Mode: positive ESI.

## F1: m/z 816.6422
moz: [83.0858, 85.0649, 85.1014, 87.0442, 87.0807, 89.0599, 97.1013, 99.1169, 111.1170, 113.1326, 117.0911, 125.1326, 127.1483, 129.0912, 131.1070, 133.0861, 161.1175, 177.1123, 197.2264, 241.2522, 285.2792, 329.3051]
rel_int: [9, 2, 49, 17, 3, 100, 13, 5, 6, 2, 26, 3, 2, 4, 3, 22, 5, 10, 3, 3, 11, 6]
annotation: ["C6H11+", null, "C6H13+", "C4H7O2+", null, "C4H9O2+", "C7H13+", "C7H15+", "C8H15+", null, "C6H13O2+", null, null, null, null, "C6H13O3+", "C8H17O3+", "C8H17O4+", null, null, "C18H37O2+", "C20H41O3+"]
What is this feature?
Tentatively CCCCCCCCCCCCCOCCOCCOCCOCCOCCOCCOCCOCCOCCOCCOCCOCCOCCCCC or a related isomer (C42H86O13, [M+NH4]+). Likely class: Organooxygen compounds. Confidence 0.52. Retention 477 s.

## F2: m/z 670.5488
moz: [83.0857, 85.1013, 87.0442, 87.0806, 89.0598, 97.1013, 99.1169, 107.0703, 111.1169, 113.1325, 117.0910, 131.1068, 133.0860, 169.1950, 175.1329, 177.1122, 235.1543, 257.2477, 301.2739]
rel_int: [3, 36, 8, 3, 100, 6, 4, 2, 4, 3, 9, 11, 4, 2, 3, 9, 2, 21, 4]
annotation: [null, "C6H13+", "C4H7O2+", null, null, "C7H13+", "C7H15+", null, "C8H15+", null, "C6H13O2+", "C7H15O2+", null, null, null, null, null, "C16H33O2+", null]
What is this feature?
Tentatively CCCCCCCCCCCCCCOCC(C)OCC(C)OCC(C)OCCOCCOCCOCCOCCOCCO or a related isomer (C35H72O10, [M+NH4]+). Likely class: Organooxygen compounds. Confidence 0.52. Retention 465 s.

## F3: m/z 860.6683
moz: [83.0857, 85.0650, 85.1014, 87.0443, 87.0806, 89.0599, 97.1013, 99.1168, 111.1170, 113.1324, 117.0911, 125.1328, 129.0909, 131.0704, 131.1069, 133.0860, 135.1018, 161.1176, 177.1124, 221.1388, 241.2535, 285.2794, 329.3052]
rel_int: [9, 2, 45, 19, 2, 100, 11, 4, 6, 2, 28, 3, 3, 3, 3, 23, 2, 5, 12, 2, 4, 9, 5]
annotation: ["C6H11+", null, "C6H13+", "C4H7O2+", null, "C4H9O2+", "C7H13+", null, "C8H15+", null, "C6H13O2+", null, null, null, null, "C6H13O3+", null, "C8H17O3+", "C8H17O4+", null, null, "C18H37O2+", "C20H41O3+"]
Best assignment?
Tentatively CCCCCCCCCCCCCCCCCCOCCOCCOCCOCCOCCOCCOCCOCCOCCOCCOCCOCCOCCO or a related isomer (C44H90O14, [M+NH4]+). Likely class: Organooxygen compounds. Confidence 0.52. Retention 474 s.

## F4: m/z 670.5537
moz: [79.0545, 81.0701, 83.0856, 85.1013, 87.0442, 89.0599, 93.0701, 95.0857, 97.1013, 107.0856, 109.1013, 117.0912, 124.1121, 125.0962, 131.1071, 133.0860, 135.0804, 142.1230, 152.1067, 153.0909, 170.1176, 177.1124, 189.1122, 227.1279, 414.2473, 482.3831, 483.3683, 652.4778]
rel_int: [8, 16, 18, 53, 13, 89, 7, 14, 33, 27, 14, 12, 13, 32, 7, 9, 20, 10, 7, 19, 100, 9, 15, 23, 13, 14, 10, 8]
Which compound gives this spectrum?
Candidate ion formulas, none certain: C39H77NO5P+ (93% of fragment height). Small ions: 142.1230 C8H16NO+, 133.0860 C6H13O3+, 131.1071 C7H15O2+, 124.1121 C8H14N+, 117.0912 C6H13O2+, 109.1013 C8H13+, 107.0856 C8H11+, 97.1013 C7H13+, 95.0857 C7H11+, 93.0701 C7H9+, 89.0599 C4H9O2+, 87.0442 C4H7O2+, 85.1013 C6H13+, 83.0856 C6H11+, 81.0701 C6H9+, 79.0545 C6H7+. Retention 475 s.

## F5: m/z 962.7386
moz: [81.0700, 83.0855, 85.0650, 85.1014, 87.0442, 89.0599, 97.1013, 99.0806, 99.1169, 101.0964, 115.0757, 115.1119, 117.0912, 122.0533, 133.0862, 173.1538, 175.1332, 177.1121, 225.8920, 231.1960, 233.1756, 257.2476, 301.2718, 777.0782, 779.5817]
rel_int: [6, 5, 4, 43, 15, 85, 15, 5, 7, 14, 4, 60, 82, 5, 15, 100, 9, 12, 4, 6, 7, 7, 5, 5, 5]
annotation: ["C6H9+", "C6H11+", null, "C6H13+", "C4H7O2+", "C4H9O2+", "C7H13+", "C6H11O+", "C7H15+", "C6H13O+", "C6H11O2+", "C7H15O+", "C6H13O2+", null, "C6H13O3+", "C10H21O2+", "C9H19O3+", "C8H17O4+", null, "C13H27O3+", "C12H25O4+", "C16H33O2+", null, null, null]
Identity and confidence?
Best ion formula, uncertain: C49H104NO16+. Confidence 0.56. Retention 477 s.

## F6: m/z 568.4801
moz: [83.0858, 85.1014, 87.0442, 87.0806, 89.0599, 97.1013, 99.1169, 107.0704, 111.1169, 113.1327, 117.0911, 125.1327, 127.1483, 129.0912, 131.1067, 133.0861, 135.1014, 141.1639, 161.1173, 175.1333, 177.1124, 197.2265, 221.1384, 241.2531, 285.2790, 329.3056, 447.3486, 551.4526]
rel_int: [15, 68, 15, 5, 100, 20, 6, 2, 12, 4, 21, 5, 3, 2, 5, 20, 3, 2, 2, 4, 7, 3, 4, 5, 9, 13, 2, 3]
annotation: ["C6H11+", "C6H13+", "C4H7O2+", "C5H11O+", null, "C7H13+", "C7H15+", null, "C8H15+", null, "C6H13O2+", "C9H17+", null, null, "C7H15O2+", null, null, null, null, "C9H19O3+", null, null, null, "C16H33O+", "C18H37O2+", null, null, null]
Annotation?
Tentatively CCCCCCCCCCCCCCCCOCCOCCOCCOCCOCCOCCOCCO or a related isomer (C30H62O8, [M+NH4]+). Likely class: Organooxygen compounds. Confidence 0.66. Retention 464 s.
Ranked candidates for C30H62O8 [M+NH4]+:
  CCCCCCCCCCCCCCCCOCCOCCOCCOCCOCCOCCOCCO (0.66)
  other (0.34)

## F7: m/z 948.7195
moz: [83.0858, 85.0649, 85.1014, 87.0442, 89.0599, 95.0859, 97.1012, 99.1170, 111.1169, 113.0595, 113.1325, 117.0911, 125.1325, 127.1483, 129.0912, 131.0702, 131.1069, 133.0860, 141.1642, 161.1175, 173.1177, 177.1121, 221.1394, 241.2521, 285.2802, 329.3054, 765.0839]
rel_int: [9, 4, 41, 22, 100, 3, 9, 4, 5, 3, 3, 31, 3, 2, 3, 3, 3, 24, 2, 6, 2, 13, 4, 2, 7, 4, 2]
annotation: ["C6H11+", null, "C6H13+", "C4H7O2+", "C4H9O2+", null, "C7H13+", null, "C8H15+", null, null, "C6H13O2+", null, null, null, null, null, "C6H13O3+", null, "C8H17O3+", null, "C8H17O4+", null, null, "C18H37O2+", "C20H41O3+", null]
Identity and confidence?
Ion C48H102NO16+, likely [M+NH4]+ of C48H98O16; structure open. Confidence 0.87. Retention 469 s.
Ranked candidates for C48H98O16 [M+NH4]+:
  CCCCCCCCCCCCCCCCCCOCCOCCOCCOCCOCCOCCOCCOCCOCCOCCOCCOCCOCCOCCOCCO (0.48)
  other (0.52)

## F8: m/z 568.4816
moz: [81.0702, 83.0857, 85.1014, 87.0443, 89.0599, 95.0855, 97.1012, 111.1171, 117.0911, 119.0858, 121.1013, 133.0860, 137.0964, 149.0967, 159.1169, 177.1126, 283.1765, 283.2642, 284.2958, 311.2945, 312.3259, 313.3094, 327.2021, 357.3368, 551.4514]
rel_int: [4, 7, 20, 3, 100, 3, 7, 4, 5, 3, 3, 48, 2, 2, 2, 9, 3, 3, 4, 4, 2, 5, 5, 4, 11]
annotation: ["C6H9+", "C6H11+", "C6H13+", null, null, null, "C7H13+", "C8H15+", "C6H13O2+", null, null, null, null, null, null, null, null, null, null, "C20H39O2+", null, null, "C14H31O8+", null, "C30H63O8+ (loss of NH3)"]
What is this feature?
Tentatively CCCCCCCCCCCCCCCCOCCOCCOCCOCCOCCOCCOCCO or a related isomer (C30H62O8, [M+NH4]+). Likely class: Organooxygen compounds. Confidence 0.69. Retention 473 s.
Ranked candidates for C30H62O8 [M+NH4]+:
  CCCCCCCCCCCCCCCCOCCOCCOCCOCCOCCOCCOCCO (0.69)
  other (0.31)

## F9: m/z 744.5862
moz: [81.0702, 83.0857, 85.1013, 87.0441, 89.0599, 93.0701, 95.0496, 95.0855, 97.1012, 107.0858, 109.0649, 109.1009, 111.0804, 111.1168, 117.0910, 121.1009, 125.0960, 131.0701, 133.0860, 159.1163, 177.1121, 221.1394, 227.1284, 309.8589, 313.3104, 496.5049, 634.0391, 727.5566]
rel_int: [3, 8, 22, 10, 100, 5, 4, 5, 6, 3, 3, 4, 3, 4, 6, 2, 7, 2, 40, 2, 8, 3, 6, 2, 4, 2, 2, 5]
annotation: [null, "C6H11+", "C6H13+", "C4H7O2+", "C4H9O2+", "C7H9+", null, "C7H11+", "C7H13+", null, null, null, null, null, "C6H13O2+", null, null, null, "C6H13O3+", null, "C8H17O4+", null, "C12H19O4+", null, null, null, null, "C38H79O12+ (loss of NH3)"]
Identity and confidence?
Tentatively CCCCCCCCCCCCCCCCOCCOCCOCCOCCOCCOCCOCCOCCOCCOCCOCCO or a related isomer (C38H78O12, [M+NH4]+). Likely class: Organooxygen compounds. Confidence 0.61. Retention 467 s.
Ranked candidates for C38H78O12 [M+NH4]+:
  CCCCCCCCCCCCCCCCOCCOCCOCCOCCOCCOCCOCCOCCOCCOCCOCCO (0.61)
  other (0.39)

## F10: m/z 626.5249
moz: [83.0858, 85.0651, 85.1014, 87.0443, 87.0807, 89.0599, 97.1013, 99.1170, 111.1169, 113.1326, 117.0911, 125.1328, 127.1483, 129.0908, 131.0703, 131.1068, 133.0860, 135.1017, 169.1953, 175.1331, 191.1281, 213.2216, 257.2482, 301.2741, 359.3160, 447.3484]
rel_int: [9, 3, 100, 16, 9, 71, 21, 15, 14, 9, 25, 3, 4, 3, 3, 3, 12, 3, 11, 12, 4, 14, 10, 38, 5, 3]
annotation: ["C6H11+", null, "C6H13+", "C4H7O2+", "C5H11O+", null, "C7H13+", "C7H15+", "C8H15+", "C8H17+", "C6H13O2+", null, null, null, null, null, null, null, "C12H25+", "C9H19O3+", "C9H19O4+", "C14H29O+", "C16H33O2+", "C18H37O3+", null, null]
Best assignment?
Ion C33H72NO9+, likely [M+NH4]+ of C33H68O9; structure open. Likely class: Organooxygen compounds. Confidence 0.93. Retention 469 s.
Ranked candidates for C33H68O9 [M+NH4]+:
  CCCCCCCCCCCCOCCOCCOCCOC(C)COC(C)COC(C)COC(C)COC(C)CO (in silico) (0.08)
  CCCCCCCCCCCCOCCOCCOCCOCC(C)OCC(C)OCC(C)OCC(C)OCC(C)O (in silico) (0.03)
  other (0.89)

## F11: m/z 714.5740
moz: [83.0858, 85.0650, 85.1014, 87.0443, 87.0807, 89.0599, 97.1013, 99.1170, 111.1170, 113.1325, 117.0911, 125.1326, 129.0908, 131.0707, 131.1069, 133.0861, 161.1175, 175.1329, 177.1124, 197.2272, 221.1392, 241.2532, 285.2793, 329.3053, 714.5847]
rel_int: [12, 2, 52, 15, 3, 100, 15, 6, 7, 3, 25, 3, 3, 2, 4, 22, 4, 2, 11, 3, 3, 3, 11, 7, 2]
annotation: ["C6H11+", null, "C6H13+", "C4H7O2+", null, null, "C7H13+", "C7H15+", "C8H15+", null, "C6H13O2+", null, null, null, null, null, "C8H17O3+", null, null, null, null, null, "C18H37O2+", "C20H41O3+", null]
Best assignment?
Tentatively CCCCCCCCCCCCCCCCCOCCOCCOCCOCCOCCOCCOCCOCCOCCOCCO or a related isomer (C37H76O11, [M+NH4]+). Likely class: Organooxygen compounds. Confidence 0.52. Retention 468 s.

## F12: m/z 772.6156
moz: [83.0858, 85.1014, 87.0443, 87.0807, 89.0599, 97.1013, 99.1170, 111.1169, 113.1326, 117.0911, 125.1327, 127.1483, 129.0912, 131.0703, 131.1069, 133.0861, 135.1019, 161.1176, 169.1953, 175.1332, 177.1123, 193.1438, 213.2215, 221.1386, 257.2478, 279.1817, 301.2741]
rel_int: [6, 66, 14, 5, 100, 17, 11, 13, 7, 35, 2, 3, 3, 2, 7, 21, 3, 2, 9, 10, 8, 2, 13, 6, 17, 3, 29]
annotation: ["C6H11+", "C6H13+", "C4H7O2+", "C5H11O+", "C4H9O2+", "C7H13+", "C7H15+", "C8H15+", "C8H17+", "C6H13O2+", null, null, null, null, "C7H15O2+", "C6H13O3+", null, null, "C12H25+", "C9H19O3+", "C8H17O4+", null, "C14H29O+", "C10H21O5+", "C16H33O2+", null, "C18H37O3+"]
Identity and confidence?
Tentatively CCCCCCCCCCCCCCCCCCOCCOCCOCCOCCOCCOCCOCCOCCOCCOCCOCCO or a related isomer (C40H82O12, [M+NH4]+). Likely class: Organooxygen compounds. Confidence 0.52. Retention 474 s.

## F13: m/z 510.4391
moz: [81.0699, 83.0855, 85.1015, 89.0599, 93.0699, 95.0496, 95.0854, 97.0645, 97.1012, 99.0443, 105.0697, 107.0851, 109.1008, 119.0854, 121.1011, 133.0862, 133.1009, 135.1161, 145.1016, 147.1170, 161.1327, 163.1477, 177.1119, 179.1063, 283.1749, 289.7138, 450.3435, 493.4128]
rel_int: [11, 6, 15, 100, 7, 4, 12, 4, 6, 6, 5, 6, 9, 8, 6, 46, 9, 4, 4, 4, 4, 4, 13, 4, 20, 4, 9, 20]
annotation: ["C6H9+", "C6H11+", "C6H13+", null, "C7H9+", null, "C7H11+", "C6H9O+", "C7H13+", "C5H7O2+", "C8H9+", "C8H11+", "C8H13+", "C9H11+", null, null, "C10H13+", null, "C11H13+", null, null, null, null, "C11H15O2+", "C12H27O7+", null, null, "C27H57O7+ (loss of NH3)"]
Annotation?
Tentatively CCCCCCCCCCCCCCCOCCOCCOCCOCCOCCOCCO or a related isomer (C27H56O7, [M+NH4]+). Likely class: Organooxygen compounds. Confidence 0.51. Retention 458 s.
Ranked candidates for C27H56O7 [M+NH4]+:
  CCCCCCCCCCCCCCCOCCOCCOCCOCCOCCOCCO (0.51)
  other (0.49)

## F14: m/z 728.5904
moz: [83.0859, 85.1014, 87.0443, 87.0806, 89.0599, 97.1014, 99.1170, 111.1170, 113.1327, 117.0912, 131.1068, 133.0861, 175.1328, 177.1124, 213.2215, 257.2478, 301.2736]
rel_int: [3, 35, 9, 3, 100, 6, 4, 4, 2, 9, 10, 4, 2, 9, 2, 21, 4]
annotation: [null, "C6H13+", "C4H7O2+", null, null, "C7H13+", "C7H15+", null, null, "C6H13O2+", "C7H15O2+", null, null, null, null, "C16H33O2+", null]
Identity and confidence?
Tentatively CCCCCCCCCCCCOCC(C)OCC(C)OCC(C)OCC(C)OCC(C)OCC(C)OCCOCCOCCOCCO or a related isomer (C38H78O11, [M+NH4]+). Likely class: Organooxygen compounds. Confidence 0.52. Retention 477 s.

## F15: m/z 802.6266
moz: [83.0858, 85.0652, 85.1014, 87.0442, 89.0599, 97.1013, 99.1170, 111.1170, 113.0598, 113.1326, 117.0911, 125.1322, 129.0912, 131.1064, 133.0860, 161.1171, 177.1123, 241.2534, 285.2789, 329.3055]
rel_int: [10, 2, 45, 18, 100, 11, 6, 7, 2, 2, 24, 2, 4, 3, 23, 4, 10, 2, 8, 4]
annotation: ["C6H11+", null, "C6H13+", "C4H7O2+", "C4H9O2+", "C7H13+", "C7H15+", "C8H15+", null, null, "C6H13O2+", null, null, null, "C6H13O3+", "C8H17O3+", "C8H17O4+", null, "C18H37O2+", null]
What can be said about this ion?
Tentatively CCCCCCCCCCCCCCCCCOCCOCCOCCOCCOCCOCCOCCOCCOCCOCCOCCOCCO or a related isomer (C41H84O13, [M+NH4]+). Likely class: Organooxygen compounds. Confidence 0.52. Retention 464 s.

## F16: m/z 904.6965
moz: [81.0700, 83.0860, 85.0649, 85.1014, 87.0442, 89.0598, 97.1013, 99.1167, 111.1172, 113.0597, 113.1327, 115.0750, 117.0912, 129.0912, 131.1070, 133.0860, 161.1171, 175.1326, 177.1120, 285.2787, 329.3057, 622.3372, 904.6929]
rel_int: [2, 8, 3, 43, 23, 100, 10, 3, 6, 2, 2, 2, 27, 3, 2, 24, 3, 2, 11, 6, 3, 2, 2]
annotation: [null, "C6H11+", null, "C6H13+", "C4H7O2+", "C4H9O2+", "C7H13+", null, "C8H15+", null, null, null, "C6H13O2+", null, null, "C6H13O3+", null, null, "C8H17O4+", "C18H37O2+", null, null, "C46H98NO15+ (precursor)"]
Identity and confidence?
Ion C46H98NO15+, likely [M+NH4]+ of C46H94O15; structure open. Likely class: Organooxygen compounds. Confidence 0.86. Retention 470 s.
Ranked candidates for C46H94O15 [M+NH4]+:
  CCCCCCCCCCCCCCCCCCOCCOCCOCCOCCOCCOCCOCCOCCOCCOCCOCCOCCOCCOCCO (0.48)
  other (0.52)

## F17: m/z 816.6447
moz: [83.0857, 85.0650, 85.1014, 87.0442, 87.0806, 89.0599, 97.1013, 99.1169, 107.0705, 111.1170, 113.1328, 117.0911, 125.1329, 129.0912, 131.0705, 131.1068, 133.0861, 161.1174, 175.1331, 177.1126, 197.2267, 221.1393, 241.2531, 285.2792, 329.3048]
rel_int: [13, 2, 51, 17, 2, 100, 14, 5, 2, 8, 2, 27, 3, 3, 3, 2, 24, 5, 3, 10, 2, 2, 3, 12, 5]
annotation: ["C6H11+", null, "C6H13+", "C4H7O2+", null, "C4H9O2+", "C7H13+", "C7H15+", null, "C8H15+", null, "C6H13O2+", null, null, null, null, "C6H13O3+", "C8H17O3+", null, "C8H17O4+", null, null, null, "C18H37O2+", "C20H41O3+"]
Identity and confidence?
Tentatively CCCCCCCCCCCCCOCCOCCOCCOCCOCCOCCOCCOCCOCCOCCOCCOCCOCCCCC or a related isomer (C42H86O13, [M+NH4]+). Likely class: Organooxygen compounds. Confidence 0.52. Retention 475 s.

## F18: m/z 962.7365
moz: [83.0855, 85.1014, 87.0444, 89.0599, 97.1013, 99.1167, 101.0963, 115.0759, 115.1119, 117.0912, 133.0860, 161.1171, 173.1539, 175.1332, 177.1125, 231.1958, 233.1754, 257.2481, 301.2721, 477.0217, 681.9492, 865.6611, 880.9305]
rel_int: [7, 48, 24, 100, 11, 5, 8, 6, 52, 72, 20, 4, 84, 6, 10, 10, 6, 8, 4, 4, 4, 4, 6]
annotation: ["C6H11+", "C6H13+", "C4H7O2+", "C4H9O2+", "C7H13+", "C7H15+", "C6H13O+", "C6H11O2+", "C7H15O+", "C6H13O2+", "C6H13O3+", null, "C10H21O2+", "C9H19O3+", "C8H17O4+", "C13H27O3+", "C12H25O4+", "C16H33O2+", null, null, null, "C47H93O13+ (loss of C2H11NO3)", null]
What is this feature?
Best ion formula, uncertain: C49H104NO16+. Confidence 0.56. Retention 477 s.

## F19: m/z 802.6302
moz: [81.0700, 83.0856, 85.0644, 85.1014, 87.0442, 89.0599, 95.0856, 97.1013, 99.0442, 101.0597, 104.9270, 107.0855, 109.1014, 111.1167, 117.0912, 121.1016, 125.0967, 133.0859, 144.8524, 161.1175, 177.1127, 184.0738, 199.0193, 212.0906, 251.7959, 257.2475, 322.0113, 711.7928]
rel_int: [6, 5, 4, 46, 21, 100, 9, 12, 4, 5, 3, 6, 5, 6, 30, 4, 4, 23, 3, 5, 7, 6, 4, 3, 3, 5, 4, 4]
annotation: ["C6H9+", "C6H11+", null, "C6H13+", "C4H7O2+", "C4H9O2+", "C7H11+", "C7H13+", "C5H7O2+", "C5H9O2+", null, "C8H11+", "C8H13+", "C8H15+", "C6H13O2+", null, null, "C6H13O3+", null, "C8H17O3+", "C8H17O4+", null, null, null, null, "C16H33O2+", null, null]
Which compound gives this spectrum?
Ion C41H88NO13+, likely [M+NH4]+ of C41H84O13; structure open. A better scan would help confirm this. Confidence 0.73. Retention 460 s.
Ranked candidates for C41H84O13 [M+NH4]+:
  CCCCCCCCCCOCC(C)OCC(C)OCC(C)OCC(C)OCC(C)OCC(C)OCC(C)OCCOCCOCCOCCOCCO (in silico) (0.13)
  other (0.87)

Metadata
Species named by the depositors: Homo sapiens
Instrument: Q Exactive
Extract: ethanol
Material: surface swab
Setting: house
Data set: Homechem LCMS data
Repository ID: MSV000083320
